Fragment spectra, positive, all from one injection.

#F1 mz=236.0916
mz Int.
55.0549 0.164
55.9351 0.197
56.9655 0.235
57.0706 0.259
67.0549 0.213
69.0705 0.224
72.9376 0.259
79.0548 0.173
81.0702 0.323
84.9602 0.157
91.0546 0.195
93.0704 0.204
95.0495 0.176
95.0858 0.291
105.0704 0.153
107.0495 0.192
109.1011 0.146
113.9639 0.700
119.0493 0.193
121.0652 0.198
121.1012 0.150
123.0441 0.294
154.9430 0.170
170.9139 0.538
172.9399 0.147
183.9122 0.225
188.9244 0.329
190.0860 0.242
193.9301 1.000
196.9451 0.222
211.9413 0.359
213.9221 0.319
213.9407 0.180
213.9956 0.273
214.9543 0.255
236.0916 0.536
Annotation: Mass differences fit CH2O2 to 190.0860, C5H7NO3 to 107.0495. Small ions: 121.0652 C8H9O+, 95.0858 C7H11+, 93.0704 C7H9+, 91.0546 C7H7+, 81.0702 C6H9+, 69.0705 C5H9+, 67.0549 C5H7+, 57.0706 C4H9+. tR 1.5 min.

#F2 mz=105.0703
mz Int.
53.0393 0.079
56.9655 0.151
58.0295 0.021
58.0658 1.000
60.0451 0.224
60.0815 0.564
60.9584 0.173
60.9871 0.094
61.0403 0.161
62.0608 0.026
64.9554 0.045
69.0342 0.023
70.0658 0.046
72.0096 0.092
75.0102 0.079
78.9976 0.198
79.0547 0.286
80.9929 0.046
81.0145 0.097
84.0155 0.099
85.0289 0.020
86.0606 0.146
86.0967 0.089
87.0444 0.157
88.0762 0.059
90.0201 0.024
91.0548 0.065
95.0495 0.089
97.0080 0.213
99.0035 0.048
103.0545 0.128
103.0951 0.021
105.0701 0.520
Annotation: Tentative composition C8H9+. Possibly formed in the source. tR 7.5 min.

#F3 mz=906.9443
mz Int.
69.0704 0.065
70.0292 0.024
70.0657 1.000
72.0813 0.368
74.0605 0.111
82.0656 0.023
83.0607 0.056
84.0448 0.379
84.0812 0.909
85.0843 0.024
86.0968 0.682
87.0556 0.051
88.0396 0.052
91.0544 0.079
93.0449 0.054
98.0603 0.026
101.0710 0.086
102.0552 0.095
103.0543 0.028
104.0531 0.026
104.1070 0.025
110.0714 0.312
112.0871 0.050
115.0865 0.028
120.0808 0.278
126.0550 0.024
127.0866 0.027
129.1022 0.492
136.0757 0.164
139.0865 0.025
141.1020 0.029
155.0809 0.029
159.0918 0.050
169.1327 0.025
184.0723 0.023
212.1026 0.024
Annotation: Small ions: 120.0808 C8H10N+, 110.0714 C5H8N3+, 86.0968 C5H12N+, 84.0812 C5H10N+, 84.0448 C4H6NO+, 74.0605 C3H8NO+, 72.0813 C4H10N+, 70.0657 C4H8N+. tR 6.0 min.

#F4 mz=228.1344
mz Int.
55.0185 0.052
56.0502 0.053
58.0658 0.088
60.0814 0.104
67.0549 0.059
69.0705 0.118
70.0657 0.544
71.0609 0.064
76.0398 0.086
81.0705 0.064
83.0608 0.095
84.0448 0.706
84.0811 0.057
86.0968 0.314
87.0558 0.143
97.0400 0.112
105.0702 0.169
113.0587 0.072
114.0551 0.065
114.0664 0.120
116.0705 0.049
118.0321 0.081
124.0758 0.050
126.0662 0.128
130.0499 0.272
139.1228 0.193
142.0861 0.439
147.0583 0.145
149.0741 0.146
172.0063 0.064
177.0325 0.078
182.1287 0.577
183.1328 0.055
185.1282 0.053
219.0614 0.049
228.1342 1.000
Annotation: Tentative composition C10H18N3O3+. The call may need more than this one scan. (p = 0.81). tR 2.0 min.

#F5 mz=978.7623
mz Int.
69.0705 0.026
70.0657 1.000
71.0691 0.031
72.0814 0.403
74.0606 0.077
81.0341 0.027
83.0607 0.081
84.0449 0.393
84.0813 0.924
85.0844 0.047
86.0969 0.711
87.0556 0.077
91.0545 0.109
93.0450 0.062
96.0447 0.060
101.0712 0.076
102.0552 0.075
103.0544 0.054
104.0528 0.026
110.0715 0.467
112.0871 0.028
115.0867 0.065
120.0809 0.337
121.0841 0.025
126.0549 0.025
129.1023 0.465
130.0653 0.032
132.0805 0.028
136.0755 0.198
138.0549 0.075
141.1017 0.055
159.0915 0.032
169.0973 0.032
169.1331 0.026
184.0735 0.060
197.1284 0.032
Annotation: Small ions: 120.0809 C8H10N+, 110.0715 C5H8N3+, 91.0545 C7H7+, 86.0969 C5H12N+, 84.0813 C5H10N+, 84.0449 C4H6NO+, 72.0814 C4H10N+, 70.0657 C4H8N+. tR 6.0 min.

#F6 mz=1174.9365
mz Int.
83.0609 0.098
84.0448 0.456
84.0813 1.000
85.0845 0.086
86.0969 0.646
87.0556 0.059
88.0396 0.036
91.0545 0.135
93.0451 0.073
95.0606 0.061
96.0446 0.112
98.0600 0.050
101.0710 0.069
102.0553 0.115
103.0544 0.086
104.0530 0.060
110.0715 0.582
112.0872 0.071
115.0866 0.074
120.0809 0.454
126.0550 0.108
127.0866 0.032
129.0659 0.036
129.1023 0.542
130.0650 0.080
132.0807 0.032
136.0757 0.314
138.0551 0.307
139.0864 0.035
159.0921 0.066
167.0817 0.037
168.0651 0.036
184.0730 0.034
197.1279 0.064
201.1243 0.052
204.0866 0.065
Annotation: Small ions: 120.0809 C8H10N+, 110.0715 C5H8N3+, 102.0553 C4H8NO2+, 96.0446 C5H6NO+, 91.0545 C7H7+, 86.0969 C5H12N+, 84.0813 C5H10N+, 84.0448 C4H6NO+. tR 6.0 min.

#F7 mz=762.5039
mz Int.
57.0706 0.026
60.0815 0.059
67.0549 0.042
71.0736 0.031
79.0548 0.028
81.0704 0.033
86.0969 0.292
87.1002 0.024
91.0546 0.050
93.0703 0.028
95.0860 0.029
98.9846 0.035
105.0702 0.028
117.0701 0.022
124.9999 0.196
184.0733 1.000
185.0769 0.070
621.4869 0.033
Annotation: Tentative composition C41H74NNaO8P+. This ion alone may not settle the call. (p = 0.86). tR 3.3 min.

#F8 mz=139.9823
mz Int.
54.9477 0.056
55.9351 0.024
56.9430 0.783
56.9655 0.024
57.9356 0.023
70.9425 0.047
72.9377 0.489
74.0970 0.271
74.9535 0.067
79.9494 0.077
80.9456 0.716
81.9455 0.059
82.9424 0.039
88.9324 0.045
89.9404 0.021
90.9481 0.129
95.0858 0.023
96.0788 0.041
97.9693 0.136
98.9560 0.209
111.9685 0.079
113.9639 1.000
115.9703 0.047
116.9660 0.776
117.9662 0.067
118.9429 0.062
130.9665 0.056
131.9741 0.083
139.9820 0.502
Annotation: Likely inorganic or metal-containing ion. (p = 0.80). tR 7.5 min.

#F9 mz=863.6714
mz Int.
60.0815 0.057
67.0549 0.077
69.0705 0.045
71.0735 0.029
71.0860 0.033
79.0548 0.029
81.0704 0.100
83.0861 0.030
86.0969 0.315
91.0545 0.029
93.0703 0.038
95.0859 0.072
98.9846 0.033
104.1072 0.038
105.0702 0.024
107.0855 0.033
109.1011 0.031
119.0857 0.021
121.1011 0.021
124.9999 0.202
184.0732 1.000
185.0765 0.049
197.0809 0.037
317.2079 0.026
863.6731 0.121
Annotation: Small ions: 95.0859 C7H11+, 86.0969 C5H12N+, 81.0704 C6H9+, 67.0549 C5H7+, 60.0815 C3H10N+. tR 5.4 min.

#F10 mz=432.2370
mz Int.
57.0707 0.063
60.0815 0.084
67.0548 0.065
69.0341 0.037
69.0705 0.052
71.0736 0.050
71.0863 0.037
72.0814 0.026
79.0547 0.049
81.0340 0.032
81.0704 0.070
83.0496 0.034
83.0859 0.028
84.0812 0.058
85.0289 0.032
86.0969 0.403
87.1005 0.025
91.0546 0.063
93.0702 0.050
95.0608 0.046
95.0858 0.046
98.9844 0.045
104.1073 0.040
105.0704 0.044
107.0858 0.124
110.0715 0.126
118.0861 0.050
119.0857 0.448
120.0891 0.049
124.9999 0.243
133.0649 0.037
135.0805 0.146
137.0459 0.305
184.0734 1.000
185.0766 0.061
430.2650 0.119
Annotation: Small ions: 119.0857 C9H11+, 110.0715 C5H8N3+, 107.0858 C8H11+, 91.0546 C7H7+, 86.0969 C5H12N+, 81.0704 C6H9+, 67.0548 C5H7+, 60.0815 C3H10N+. tR 2.8 min.

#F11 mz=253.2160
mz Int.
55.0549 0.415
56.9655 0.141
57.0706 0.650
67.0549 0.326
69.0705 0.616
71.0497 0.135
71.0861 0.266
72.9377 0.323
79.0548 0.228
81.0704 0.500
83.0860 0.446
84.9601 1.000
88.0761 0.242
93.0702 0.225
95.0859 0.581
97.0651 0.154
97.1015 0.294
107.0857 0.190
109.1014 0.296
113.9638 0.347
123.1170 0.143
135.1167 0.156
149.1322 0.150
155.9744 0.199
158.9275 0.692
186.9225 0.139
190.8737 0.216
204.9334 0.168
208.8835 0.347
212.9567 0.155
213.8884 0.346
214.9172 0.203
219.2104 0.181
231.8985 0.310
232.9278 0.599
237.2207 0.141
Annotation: Tentative composition C16H29O2+. tR 6.2 min.

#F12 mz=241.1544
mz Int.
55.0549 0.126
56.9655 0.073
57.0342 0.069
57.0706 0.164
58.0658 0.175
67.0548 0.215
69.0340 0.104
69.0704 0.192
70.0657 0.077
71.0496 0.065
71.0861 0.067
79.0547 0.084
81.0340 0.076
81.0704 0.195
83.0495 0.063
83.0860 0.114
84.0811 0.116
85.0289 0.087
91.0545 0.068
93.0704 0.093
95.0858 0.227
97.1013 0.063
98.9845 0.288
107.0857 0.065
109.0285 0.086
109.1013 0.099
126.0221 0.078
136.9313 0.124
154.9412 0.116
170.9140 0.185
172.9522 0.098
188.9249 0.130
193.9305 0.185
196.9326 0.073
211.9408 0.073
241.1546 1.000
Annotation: Tentative composition C12H21N2O3+. This ion alone may not settle the call. (p = 0.75). tR 1.8 min.

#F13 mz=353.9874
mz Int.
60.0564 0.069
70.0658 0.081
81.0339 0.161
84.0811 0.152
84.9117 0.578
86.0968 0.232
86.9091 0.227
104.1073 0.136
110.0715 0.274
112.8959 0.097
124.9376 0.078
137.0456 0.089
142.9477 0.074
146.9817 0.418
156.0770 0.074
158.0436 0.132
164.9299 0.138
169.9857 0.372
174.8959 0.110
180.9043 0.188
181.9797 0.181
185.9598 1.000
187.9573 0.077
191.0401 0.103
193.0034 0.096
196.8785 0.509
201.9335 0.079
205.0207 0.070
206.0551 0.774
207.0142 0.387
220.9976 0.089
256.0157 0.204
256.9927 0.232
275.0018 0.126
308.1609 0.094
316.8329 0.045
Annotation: Small ions: 110.0715 C5H8N3+, 104.1073 C5H14NO+, 86.0968 C5H12N+, 84.0811 C5H10N+, 81.0339 C5H5O+, 70.0658 C4H8N+. tR 0.3 min.

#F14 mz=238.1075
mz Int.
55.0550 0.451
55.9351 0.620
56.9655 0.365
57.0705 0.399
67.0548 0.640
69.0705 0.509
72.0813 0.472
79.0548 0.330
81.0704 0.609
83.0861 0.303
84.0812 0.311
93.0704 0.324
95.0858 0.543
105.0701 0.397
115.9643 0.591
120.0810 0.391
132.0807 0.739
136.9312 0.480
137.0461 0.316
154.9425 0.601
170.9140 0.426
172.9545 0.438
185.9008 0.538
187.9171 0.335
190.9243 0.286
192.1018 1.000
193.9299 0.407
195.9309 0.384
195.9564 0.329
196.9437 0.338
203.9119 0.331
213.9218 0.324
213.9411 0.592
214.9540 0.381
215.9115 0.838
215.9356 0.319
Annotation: Tentative composition C12H16NO4+. Much of the strong signal is not assigned to this ion. tR 0.9 min.

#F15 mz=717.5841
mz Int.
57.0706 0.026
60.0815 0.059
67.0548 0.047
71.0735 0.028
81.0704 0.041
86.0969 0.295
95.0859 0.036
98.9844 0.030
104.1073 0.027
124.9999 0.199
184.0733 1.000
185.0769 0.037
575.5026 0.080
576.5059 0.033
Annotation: A weak lead: SM 35:1;O2, C40H82N2O6P, [M]+. (p = 0.53). tR 3.6 min.

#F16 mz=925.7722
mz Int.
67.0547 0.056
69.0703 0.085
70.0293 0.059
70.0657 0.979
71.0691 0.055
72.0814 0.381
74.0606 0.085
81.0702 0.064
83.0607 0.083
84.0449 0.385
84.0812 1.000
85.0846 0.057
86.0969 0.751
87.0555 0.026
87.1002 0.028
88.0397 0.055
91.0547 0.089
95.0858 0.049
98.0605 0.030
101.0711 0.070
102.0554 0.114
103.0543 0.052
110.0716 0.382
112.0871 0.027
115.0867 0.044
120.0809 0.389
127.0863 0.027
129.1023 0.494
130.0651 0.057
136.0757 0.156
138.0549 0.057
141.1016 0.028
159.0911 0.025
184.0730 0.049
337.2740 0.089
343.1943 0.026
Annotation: Small ions: 120.0809 C8H10N+, 110.0716 C5H8N3+, 102.0554 C4H8NO2+, 86.0969 C5H12N+, 84.0812 C5H10N+, 84.0449 C4H6NO+, 72.0814 C4H10N+, 70.0657 C4H8N+. tR 6.0 min.

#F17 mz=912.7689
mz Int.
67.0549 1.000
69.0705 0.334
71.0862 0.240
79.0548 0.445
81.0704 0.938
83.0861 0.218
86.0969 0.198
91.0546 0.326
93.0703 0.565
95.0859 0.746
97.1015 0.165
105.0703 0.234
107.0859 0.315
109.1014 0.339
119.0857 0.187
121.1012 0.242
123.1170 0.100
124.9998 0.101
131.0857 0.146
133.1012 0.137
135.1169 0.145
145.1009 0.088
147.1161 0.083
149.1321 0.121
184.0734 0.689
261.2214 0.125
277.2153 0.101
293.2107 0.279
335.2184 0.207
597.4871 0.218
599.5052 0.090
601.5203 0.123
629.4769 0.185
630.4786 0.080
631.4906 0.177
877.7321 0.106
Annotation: Small ions: 109.1014 C8H13+, 95.0859 C7H11+, 93.0703 C7H9+, 91.0546 C7H7+, 81.0704 C6H9+, 79.0548 C6H7+, 69.0705 C5H9+, 67.0549 C5H7+. tR 5.4 min.

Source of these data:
Source: Mus musculus
Acquired on: Q Exactive
Study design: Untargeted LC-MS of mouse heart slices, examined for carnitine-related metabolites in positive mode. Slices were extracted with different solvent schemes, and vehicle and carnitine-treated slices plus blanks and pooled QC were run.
Latitude and longitude as deposited: 35.19 N, 97.44 W
Extract: methanol-water (1:1)
Material: heart slices
Method: C8 column, positive mode, Q Exactive
Project: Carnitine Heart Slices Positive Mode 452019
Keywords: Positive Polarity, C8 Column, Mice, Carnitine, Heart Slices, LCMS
